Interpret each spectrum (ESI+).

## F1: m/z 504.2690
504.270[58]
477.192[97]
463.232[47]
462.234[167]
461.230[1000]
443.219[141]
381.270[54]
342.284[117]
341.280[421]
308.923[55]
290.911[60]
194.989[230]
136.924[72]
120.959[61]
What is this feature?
Tentatively the lipid LPE 17:1;O (C22H44NO8P, [M+Na]+). Confidence 0.53. Observed at 405 s.
Fragment ions: 443.219 C20H37NaO7P+ (C2H7NO lost) | 461.230 C20H39NaO8P+ (C2H5N lost) | 504.270 C22H44NNaO8P+ precursor

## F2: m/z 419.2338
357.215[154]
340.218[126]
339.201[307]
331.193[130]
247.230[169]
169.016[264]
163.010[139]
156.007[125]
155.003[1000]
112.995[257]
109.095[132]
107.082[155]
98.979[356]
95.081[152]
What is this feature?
No annotation. Observed at 435 s.

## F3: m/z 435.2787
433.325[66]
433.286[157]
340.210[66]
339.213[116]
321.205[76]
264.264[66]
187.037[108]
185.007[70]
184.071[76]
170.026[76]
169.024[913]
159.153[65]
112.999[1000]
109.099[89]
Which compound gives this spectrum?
No annotation. Observed at 449 s.

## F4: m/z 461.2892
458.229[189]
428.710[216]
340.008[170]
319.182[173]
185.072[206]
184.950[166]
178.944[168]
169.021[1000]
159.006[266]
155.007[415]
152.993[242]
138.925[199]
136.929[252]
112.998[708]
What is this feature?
Unknown. Observed at 481 s.

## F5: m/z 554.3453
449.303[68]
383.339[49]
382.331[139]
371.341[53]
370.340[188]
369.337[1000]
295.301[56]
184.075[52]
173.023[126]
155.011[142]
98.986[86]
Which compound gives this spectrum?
Likely the lipid LPS 20:0 (C26H52NO9P, [M+H]+). Confidence 0.75. Observed at 451 s.
Fragment ions: 184.075 C12H10NO+ | 295.301 C20H39O+ | 369.337 C23H45O3+ | 382.331 C23H44NO3+ | 449.303 C23H46O6P+

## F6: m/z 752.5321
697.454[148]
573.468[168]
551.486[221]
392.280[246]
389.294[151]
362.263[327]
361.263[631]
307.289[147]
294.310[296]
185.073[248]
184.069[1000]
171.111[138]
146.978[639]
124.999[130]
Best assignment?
No annotation. Observed at 547 s.

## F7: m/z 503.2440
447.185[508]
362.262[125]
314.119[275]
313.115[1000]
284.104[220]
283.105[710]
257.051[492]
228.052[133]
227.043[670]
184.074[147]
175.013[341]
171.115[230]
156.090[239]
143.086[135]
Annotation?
Unassigned. Observed at 523 s.

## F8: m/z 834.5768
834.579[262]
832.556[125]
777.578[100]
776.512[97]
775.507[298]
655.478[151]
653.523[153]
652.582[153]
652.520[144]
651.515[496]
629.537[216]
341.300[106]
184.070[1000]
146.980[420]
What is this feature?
Losses from the precursor: C3H9N to 775.507. Observed at 627 s.

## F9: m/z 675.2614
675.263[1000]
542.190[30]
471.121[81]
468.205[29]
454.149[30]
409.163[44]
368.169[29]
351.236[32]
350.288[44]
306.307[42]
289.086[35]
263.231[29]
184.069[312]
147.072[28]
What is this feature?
Ion formula probably C32H44NaO14+. Confidence 0.52. Observed at 511 s.
Fragment ions: 351.236 C17H35O7+ | 471.121 C22H24NaO10+ | 675.263 C32H44NaO14+ precursor

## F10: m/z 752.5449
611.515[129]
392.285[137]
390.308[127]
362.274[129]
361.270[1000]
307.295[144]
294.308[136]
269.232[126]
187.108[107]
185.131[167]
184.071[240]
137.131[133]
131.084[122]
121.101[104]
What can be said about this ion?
Ion formula probably C39H79NO10P+. Observed at 445 s.
Fragment ions: 121.101 C9H13+ | 131.084 C10H11+ | 137.131 C10H17+ | 185.131 C14H17+ | 361.270 C23H37O3+ | 611.515 C37H72O4P+

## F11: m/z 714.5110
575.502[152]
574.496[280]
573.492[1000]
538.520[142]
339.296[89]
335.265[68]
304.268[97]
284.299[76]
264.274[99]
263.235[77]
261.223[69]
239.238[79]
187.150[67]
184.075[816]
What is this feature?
Ion formula probably C39H73NO8P+. Observed at 692 s.

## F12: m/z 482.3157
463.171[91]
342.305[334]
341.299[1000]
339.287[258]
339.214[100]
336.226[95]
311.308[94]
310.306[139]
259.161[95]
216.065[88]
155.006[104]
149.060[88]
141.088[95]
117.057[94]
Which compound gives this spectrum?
Losses from the precursor: C2H8NO4P to 341.299. Observed at 427 s.

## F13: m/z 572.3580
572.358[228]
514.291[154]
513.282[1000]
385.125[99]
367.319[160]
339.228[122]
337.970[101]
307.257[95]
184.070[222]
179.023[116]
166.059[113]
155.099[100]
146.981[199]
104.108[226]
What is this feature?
Losses from the precursor: C3H9N to 513.282. By mass alone: 104.108 C5H14NO+. Often a marker: 104.108 (choline); isomers are possible. Observed at 424 s.

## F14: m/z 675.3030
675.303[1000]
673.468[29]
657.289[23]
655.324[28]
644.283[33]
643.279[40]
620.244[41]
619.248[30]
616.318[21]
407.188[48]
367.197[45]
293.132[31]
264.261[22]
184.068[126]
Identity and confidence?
Ranked ion formulas (unconfirmed): C39H44N2NaO7+ 0.21. Losses from the precursor: H2O to 657.289, CH4O to 643.279. Observed at 626 s.

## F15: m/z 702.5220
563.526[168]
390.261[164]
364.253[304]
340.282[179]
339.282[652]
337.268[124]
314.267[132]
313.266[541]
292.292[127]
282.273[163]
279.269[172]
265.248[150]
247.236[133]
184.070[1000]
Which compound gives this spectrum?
No annotation. Observed at 515 s.

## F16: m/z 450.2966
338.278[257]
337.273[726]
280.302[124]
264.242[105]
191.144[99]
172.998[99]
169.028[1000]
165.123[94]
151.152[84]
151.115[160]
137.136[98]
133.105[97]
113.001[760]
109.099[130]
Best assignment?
Ion formula probably C22H45NO6P+. This ion alone may not settle the call. Confidence 0.75. Observed at 378 s.
Fragment ions: 337.273 C21H37O3+

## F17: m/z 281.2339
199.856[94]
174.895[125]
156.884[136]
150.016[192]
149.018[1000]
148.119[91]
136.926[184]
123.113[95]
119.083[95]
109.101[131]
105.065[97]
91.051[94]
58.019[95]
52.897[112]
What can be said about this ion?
Unknown. Observed at 438 s.

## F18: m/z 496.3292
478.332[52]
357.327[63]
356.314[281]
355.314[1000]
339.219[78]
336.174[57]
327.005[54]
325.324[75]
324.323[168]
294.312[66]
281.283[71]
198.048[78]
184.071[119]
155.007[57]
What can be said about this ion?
Ion formula probably C27H46NO7+. This spectrum alone may not be enough to confirm it. Much of the strong signal is not assigned to this ion. Observed at 433 s.

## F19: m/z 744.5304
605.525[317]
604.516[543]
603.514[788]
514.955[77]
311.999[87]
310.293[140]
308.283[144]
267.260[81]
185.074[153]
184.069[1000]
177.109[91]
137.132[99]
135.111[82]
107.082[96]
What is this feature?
Losses from the precursor: C2H8NO4P to 603.514. By mass alone: 137.132 C10H17+, 135.111 C5H15N2O2+. Observed at 443 s.

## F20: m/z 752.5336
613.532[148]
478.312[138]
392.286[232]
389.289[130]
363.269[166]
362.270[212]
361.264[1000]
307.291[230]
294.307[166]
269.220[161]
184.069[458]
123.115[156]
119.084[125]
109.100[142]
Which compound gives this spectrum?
Unknown. Observed at 483 s.

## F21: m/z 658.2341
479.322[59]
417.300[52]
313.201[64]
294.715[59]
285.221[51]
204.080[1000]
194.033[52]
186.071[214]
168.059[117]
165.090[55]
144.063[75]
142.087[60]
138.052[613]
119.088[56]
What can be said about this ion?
Ion formula probably C29H40NO16+. Confidence 0.80. Observed at 549 s.
Fragment ions: 142.087 C7H12NO2+ | 165.090 C10H13O2+ | 204.080 C15H10N+ | 285.221 C20H29O+ | 313.201 C17H29O5+

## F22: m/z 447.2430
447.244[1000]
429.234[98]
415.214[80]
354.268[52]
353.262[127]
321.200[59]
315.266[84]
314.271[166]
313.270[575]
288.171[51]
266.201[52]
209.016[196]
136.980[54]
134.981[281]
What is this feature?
Ion formula probably C20H41NaO7P+. This scan alone may not settle the call. Observed at 399 s.

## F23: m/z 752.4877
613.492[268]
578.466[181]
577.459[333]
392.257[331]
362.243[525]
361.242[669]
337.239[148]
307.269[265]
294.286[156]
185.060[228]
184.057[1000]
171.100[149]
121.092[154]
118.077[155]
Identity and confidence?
No confident match or formula. Observed at 585 s.

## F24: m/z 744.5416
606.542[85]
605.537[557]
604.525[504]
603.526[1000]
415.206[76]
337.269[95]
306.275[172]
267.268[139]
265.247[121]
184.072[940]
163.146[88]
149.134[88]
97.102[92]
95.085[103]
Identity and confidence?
Losses from the precursor: C2H8NO4P to 603.526. By mass alone: 97.102 C7H13+. Observed at 507 s.

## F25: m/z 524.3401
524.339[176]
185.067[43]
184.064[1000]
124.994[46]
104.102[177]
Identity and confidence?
Ranked ion formulas (unconfirmed): C29H50NO5S+ 0.32. Observed at 407 s.

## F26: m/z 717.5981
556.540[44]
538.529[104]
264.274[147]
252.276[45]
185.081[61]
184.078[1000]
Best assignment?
Ion formula probably C40H81N2O8+. Much of the strong signal is not assigned to this ion. Observed at 682 s.

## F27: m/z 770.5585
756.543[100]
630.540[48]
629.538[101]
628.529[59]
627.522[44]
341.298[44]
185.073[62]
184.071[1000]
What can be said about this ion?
Ion formula probably C41H82NNaO8P+. This ion alone may not settle the call. Confidence 0.60. Observed at 603 s.

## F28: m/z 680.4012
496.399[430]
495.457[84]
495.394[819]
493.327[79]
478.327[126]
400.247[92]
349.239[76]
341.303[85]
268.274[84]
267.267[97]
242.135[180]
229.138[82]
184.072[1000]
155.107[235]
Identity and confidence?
Not annotated. Observed at 490 s.

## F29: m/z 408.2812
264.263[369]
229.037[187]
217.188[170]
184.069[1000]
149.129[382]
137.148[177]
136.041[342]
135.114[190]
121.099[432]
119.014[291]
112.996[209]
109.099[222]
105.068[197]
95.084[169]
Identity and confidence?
No confident match or formula. Observed at 421 s.

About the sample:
Source: Homo sapiens
MS platform: maXis
Study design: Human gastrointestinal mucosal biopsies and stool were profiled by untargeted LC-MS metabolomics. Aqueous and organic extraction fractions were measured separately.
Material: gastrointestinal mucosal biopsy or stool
Method: organic extract, maXis
Dataset: Human dataset
MassIVE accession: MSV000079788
